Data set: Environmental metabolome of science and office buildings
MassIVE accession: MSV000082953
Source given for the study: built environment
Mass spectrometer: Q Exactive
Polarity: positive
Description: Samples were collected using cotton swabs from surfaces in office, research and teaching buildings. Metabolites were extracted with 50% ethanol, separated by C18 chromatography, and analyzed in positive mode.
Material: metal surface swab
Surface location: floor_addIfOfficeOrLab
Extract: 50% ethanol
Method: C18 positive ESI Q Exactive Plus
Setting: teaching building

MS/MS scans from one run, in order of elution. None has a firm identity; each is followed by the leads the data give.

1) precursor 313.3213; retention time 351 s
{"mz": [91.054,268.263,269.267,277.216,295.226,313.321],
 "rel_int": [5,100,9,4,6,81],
 "label": ["C7H7+","C17H34NO+ (loss of C2H7N)","","","","precursor"]}
Result: [M+H]+ of C19H40N2O; probably N-[3-(dimethylamino)propyl]tetradecanamide, CCCCCCCCCCCCCC(=O)NCCCN(C)C or a near isomer.
Possible structures for C19H40N2O [M+H]+ (probability): N-[3-(dimethylamino)propyl]tetradecanamide, CCCCCCCCCCCCCC(=O)NCCCN(C)C 0.78 | none of these 0.22

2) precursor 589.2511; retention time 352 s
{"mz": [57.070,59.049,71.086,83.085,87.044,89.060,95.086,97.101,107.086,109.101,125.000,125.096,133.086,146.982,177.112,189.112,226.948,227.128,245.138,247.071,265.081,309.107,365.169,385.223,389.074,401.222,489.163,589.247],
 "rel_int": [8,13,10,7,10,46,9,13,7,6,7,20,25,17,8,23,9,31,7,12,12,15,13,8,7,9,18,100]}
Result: Fragments with one fitting formula: 133.086 C6H13O3+, 125.096 C8H13O+, 109.101 C8H13+, 107.086 C8H11+, 97.101 C7H13+, 95.086 C7H11+, 89.060 C4H9O2+, 87.044 C4H7O2+, 83.085 C6H11+, 71.086 C5H11+, 59.049 C3H7O+, 57.070 C4H9+. Often a marker: 133.086 (polyethylene glycol unit), 89.060 (polyethylene glycol unit); isomers are possible.

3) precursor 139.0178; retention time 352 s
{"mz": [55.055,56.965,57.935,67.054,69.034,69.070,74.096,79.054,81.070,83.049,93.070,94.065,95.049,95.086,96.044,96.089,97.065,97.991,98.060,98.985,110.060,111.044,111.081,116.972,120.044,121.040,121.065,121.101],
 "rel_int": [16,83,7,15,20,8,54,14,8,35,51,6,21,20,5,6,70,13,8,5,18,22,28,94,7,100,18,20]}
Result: Fragments with one fitting formula: 55.055 C4H7+.

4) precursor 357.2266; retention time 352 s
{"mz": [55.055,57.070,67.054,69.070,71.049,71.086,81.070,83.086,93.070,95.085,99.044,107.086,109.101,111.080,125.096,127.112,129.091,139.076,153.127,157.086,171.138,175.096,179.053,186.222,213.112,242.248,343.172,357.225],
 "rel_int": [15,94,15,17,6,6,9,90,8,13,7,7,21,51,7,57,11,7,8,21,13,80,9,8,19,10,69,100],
 "label": ["C4H7+","C4H9+","C5H7+","C5H9+","C4H7O+","C5H11+","C6H9+","C6H11+","C7H9+","C7H11+","C5H7O2+","C8H11+","C8H13+","C7H11O+","C8H13O+","C8H15O+","C7H13O2+","C8H11O2+","C10H17O+","C8H13O3+","C10H19O2+ (loss of C9H14O4)","C8H15O4+ (loss of C11H18O2)","","","C11H17O4+ (loss of C8H16O2)","","","precursor"]}
Result: Ion formula probably C19H33O6+.

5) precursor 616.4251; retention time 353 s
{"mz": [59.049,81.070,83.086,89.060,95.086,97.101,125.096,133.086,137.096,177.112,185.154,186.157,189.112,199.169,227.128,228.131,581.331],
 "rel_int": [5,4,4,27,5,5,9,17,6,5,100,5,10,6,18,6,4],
 "label": ["C3H7O+","C6H9+","C6H11+","C4H9O2+","C7H11+","C7H13+","C8H13O+","C6H13O3+","C9H13O+","C8H17O4+","C11H21O2+","","C9H17O4+","C12H23O2+","C12H19O4+","",""]}
Result: [M+NH4]+ of C29H58O12; best candidate, uncertain: CCCCCCCCC(=O)OCCOCCOCCOCCOCCOCCOCCOCCOCCOCCO. Likely class: Fatty Acyls.
Possible structures for C29H58O12 [M+NH4]+ (probability): CCCCCCCCC(=O)OCCOCCOCCOCCOCCOCCOCCOCCOCCOCCO 0.57 | none of these 0.43

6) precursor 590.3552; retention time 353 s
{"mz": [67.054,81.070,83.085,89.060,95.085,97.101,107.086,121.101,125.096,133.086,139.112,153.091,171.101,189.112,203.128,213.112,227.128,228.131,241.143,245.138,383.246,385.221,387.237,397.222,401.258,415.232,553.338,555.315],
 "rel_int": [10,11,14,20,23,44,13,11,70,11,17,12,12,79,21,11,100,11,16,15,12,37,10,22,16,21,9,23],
 "label": ["C5H7+","C6H9+","C6H11+","C4H9O2+","C7H11+","C7H13+","C8H11+","C9H13+","C8H13O+","C6H13O3+","C9H15O+","C9H13O2+","C9H15O3+","C9H17O4+","C10H19O4+","C11H17O4+","C12H19O4+","","C13H21O4+","C12H21O5+","","C20H33O7+","C20H35O7+","C21H33O7+ (loss of C8H19NO4)","","C21H35O8+ (loss of C8H17NO3)","","C29H47O10+ (loss of H2O + NH3)"]}
Result: Ion formula probably C29H52NO11+.

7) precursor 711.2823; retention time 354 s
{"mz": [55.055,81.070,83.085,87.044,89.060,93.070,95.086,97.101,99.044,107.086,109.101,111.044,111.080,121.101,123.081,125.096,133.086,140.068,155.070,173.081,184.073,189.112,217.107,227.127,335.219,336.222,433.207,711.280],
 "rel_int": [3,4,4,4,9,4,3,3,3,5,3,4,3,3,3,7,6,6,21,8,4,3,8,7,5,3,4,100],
 "label": ["C4H7+","C6H9+","C6H11+","C4H7O2+","C4H9O2+","C7H9+","C7H11+","C7H13+","C5H7O2+","C8H11+","C8H13+","C6H7O2+","C7H11O+","C9H13+","C8H11O+","C8H13O+","C6H13O3+","","C8H11O3+","C8H13O4+","C9H12O4+•","C9H17O4+","C10H17O5+","C12H19O4+","C18H32NaO4+","","C20H33O10+","precursor"]}
Result: Ion formula probably C32H48NaO16+. Another ion of the same compound would help confirm this.

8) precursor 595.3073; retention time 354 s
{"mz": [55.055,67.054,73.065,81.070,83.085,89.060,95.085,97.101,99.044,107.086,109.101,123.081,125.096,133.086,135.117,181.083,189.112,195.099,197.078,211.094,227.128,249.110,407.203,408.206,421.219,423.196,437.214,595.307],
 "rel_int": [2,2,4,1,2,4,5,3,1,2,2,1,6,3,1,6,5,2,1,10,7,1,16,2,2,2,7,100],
 "label": ["C4H7+","C5H7+","C4H9O+","C6H9+","C6H11+","C4H9O2+","C7H11+","C7H13+","C5H7O2+","C8H11+","C8H13+","C8H11O+","C8H13O+","C6H13O3+","C10H15+","C8H14NaO3+","C9H17O4+","C9H16NaO3+","C8H14NaO4+","C9H16NaO4+","C12H19O4+","C12H18NaO4+","C20H32NaO7+ (loss of C9H16O4)","","C21H34NaO7+ (loss of C8H14O4)","","C21H34NaO8+ (loss of C8H14O3)","precursor"]}
Result: Ion formula probably C29H48NaO11+.
